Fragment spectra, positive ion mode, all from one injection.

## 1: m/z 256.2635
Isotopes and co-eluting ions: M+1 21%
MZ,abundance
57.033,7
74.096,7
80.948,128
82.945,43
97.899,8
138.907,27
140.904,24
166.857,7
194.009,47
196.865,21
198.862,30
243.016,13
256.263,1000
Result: Ion formula probably C16H34NO+. Another ion of the same compound would help confirm this. RT = 115 s Energy setting: 21.

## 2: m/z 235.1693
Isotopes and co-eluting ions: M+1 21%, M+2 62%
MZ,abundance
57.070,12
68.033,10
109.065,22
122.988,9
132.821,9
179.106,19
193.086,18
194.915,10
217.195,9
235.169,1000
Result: C15H23O2+; most likely C15H22O2 as [M+H]+. No structure assigned. RT = 116 s Energy setting: 21.

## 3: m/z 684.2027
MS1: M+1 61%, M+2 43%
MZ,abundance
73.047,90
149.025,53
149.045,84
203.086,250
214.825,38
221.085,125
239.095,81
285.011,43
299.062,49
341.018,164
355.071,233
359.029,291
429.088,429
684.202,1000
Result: Likely siloxane background ion. Estimated probability 0.95. RT = 116 s Energy setting: 21.

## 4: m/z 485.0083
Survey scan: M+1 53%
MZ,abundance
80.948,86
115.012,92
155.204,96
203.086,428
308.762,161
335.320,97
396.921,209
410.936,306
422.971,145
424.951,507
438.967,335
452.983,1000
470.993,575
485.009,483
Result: Likely inorganic or metal-containing ion. Estimated probability 0.80. RT = 116 s Energy setting: 21.

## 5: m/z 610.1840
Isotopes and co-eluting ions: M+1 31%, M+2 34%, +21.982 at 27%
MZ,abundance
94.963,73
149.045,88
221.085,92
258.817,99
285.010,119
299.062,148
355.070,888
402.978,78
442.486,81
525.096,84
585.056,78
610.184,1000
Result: Likely siloxane background ion. This scan alone may not settle the call. Estimated probability 0.93. RT = 117 s Energy setting: 21.

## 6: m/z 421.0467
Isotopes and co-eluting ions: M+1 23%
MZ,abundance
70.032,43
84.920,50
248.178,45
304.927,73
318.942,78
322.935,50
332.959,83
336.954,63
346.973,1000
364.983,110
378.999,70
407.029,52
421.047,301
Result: Likely inorganic or metal-containing ion. Estimated probability 0.80. RT = 117 s Energy setting: 21.

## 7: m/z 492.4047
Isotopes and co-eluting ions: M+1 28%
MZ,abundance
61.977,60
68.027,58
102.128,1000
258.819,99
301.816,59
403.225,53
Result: Ion formula probably C30H54NO4+. Estimated probability 0.74. RT = 118 s Energy setting: 21.
Peak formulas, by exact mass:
- 102.128: C6H16N+

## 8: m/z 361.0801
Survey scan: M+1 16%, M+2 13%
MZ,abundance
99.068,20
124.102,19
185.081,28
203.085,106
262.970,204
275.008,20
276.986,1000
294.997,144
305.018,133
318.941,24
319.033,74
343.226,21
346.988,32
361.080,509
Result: Mass differences fit C4H8 to 305.018. Candidate ion formulas, none certain: C19H22BrO2+, score 0.92. If C19H22BrO2+: assigned ions: 319.033 C16H16BrO2+, 305.018 C15H14BrO2+, 276.986 C13H10BrO2+, 262.970 C12H8BrO2+, 203.085 C16H11+. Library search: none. RT = 118 s Energy setting: 21.

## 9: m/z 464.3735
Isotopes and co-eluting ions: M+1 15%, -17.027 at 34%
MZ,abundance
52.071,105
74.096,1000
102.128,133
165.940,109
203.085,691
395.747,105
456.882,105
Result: Ion formula probably C28H50NO4+. Estimated probability 0.51. RT = 118 s Energy setting: 21.
Peak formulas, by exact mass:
- 74.096: C4H12N+
- 102.128: C6H16N+

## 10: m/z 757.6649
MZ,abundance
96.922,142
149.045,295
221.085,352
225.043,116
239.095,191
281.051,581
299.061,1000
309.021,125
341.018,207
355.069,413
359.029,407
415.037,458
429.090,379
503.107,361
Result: Formula: undetermined. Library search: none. The spectrum may be mixed. RT = 118 s Energy setting: 21.

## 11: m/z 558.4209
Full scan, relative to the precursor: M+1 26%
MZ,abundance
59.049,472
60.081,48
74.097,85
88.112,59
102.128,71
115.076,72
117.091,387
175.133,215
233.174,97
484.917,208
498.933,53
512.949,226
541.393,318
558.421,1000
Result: [M+NH4]+ of C27H56O10, probably PPG (9), CC(O)COC(C)COC(C)COC(C)COC(C)COC(C)COC(C)COC(C)COC(C)CO. Class: Organooxygen compounds. Estimated probability 0.82. RT = 119 s Energy setting: 21.
Chance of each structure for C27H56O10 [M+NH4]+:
- 82% PPG (9), CC(O)COC(C)COC(C)COC(C)COC(C)COC(C)COC(C)COC(C)COC(C)CO
- 18% something else
Peak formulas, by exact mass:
- 59.049: C3H7O+
- 115.076: C6H11O2+
- 117.091: C6H13O2+
- 175.133: C9H19O3+
- 233.174: C12H25O4+
- 541.393: C27H57O10+ (NH3 lost)
- 558.421: precursor

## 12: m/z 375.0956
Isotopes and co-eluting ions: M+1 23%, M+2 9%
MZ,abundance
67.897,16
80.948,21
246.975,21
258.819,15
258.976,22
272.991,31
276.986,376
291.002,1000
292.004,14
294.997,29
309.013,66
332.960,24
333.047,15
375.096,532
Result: Candidate ion formulas, none certain: C12H23O11S+, score 0.15. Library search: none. RT = 119 s Energy setting: 21.

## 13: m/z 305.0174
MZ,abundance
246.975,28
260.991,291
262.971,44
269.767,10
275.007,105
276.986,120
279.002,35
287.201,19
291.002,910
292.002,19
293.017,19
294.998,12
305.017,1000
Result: Likely metal adduct ion. Estimated probability 0.82. RT = 120 s Energy setting: 21.

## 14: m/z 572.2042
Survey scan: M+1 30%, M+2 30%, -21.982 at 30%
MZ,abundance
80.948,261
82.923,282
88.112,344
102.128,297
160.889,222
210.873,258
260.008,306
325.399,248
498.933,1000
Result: Formula: undetermined. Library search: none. RT = 122 s Energy setting: 21.

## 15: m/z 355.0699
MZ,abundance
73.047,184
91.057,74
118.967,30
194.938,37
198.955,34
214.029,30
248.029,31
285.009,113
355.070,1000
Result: Likely siloxane background ion. Estimated probability 0.95. RT = 122 s Energy setting: 21.

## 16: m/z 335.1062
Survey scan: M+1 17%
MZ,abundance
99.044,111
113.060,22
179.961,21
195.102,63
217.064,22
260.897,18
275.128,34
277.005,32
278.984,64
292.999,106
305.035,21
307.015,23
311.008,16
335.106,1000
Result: Composition C16H19N2O4S+; not identified further. This scan alone may not settle the call. RT = 122 s Energy setting: 21.

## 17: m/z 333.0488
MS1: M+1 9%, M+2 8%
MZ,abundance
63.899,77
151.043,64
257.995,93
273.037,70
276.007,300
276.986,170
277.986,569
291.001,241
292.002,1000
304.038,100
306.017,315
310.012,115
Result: Mass differences fit C3H6 to 291.001, C4H8 to 276.986. Formula: undetermined. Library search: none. RT = 123 s Energy setting: 21.

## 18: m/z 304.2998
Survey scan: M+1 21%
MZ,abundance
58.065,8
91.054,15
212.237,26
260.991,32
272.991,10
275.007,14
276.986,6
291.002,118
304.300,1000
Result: Ion formula probably C21H38N+. RT = 123 s Energy setting: 21.

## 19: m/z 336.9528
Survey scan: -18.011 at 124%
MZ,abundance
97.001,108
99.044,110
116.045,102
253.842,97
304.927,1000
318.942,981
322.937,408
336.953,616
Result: Likely inorganic or metal-containing ion. Estimated probability 0.80. RT = 124 s Energy setting: 21.

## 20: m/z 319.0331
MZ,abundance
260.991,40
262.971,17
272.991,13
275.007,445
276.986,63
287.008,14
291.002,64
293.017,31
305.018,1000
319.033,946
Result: Candidate ion formulas, none certain: C8H15O11S+, score 0.81; C16H16BrO2+, score 0.12. If C8H15O11S+: assigned ions: 305.018 C7H13O11S+, 291.002 C6H11O11S+, 276.986 C5H9O11S+, 275.007 C6H11O10S+, 260.991 C5H9O10S+. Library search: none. RT = 125 s Energy setting: 21.

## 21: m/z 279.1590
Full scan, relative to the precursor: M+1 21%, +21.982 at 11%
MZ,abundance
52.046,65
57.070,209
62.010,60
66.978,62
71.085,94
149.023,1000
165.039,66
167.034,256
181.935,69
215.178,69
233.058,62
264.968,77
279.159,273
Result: Tentatively MEHP, CCCCC(CC)COC(=O)c1ccccc1C(=O)O (C16H22O4, [M+H]+). Class: Benzene and substituted derivatives. Estimated probability 0.65. RT = 125 s Energy setting: 21.
Chance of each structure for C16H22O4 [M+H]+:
- 65% MEHP, CCCCC(CC)COC(=O)c1ccccc1C(=O)O
- 4% Octyl hydrogen phthalate, CCCCCCCCOC(=O)c1ccccc1C(=O)O
- 31% something else
Peak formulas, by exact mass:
- 57.070: C4H9+
- 71.085: C5H11+
- 149.023: C8H5O3+
- 167.034: C8H7O4+
- 279.159: precursor

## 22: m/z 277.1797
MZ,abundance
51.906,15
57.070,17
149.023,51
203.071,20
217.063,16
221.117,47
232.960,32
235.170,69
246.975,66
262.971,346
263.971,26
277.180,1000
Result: Formula: undetermined. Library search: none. The spectrum may be mixed. RT = 126 s Energy setting: 21.

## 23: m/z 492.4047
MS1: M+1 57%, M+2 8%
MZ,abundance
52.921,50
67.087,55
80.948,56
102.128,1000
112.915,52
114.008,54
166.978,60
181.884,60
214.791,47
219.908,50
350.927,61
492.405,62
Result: Ion formula probably C30H54NO4+. This scan alone may not settle the call. Estimated probability 0.80. RT = 126 s Energy setting: 21.

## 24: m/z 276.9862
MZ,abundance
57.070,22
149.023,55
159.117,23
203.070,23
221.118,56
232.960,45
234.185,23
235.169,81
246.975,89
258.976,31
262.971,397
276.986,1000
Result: Likely inorganic or metal-containing ion. This scan alone may not settle the call. Estimated probability 0.78. RT = 126 s Energy setting: 21.

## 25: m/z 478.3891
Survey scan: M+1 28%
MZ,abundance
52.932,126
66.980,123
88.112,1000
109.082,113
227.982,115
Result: Ion formula probably C29H52NO4+. Class: Steroids and steroid derivatives. Estimated probability 0.84. RT = 126 s Energy setting: 21.
Peak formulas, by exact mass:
- 88.112: C5H14N+

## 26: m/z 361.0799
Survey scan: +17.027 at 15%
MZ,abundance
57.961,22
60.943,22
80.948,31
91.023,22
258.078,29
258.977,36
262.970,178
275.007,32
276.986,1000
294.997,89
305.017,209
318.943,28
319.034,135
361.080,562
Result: Likely metal adduct ion. Estimated probability 0.65. RT = 126 s Energy setting: 21.

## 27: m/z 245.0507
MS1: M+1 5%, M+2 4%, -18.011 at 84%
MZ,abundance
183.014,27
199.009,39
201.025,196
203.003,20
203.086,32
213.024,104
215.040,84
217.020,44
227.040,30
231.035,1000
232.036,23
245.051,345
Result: Mass differences fit CH4O to 213.024. Candidate ion formulas, none certain: C9H14N2O2PS+, score 0.30. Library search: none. RT = 127 s Energy setting: 21.

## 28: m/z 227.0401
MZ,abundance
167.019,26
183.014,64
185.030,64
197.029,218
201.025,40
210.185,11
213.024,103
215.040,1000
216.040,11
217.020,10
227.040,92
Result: Mass differences fit CH2O to 197.029. Candidate ion formulas, none certain: C10H12ClN2S+, score 0.21. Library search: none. RT = 127 s Energy setting: 21.

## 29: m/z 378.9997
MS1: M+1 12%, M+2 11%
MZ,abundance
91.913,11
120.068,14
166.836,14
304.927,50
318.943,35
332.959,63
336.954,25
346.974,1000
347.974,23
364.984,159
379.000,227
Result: Likely inorganic or metal-containing ion. Estimated probability 0.80. RT = 127 s Energy setting: 21.

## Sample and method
Organism: Homo sapiens; human cytomegalovirus
MS platform: Thermo Orbitrap Exploris 240
Preparation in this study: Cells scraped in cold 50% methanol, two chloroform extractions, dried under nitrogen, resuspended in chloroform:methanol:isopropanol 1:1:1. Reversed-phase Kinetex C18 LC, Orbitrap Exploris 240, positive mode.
Time: 72 hours post infection
Material: cultured primary fibroblast cells
Dose: 100 ug/mL
Strain: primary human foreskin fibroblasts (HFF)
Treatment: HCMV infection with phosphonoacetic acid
Method: positive mode, reversed phase C18
Study: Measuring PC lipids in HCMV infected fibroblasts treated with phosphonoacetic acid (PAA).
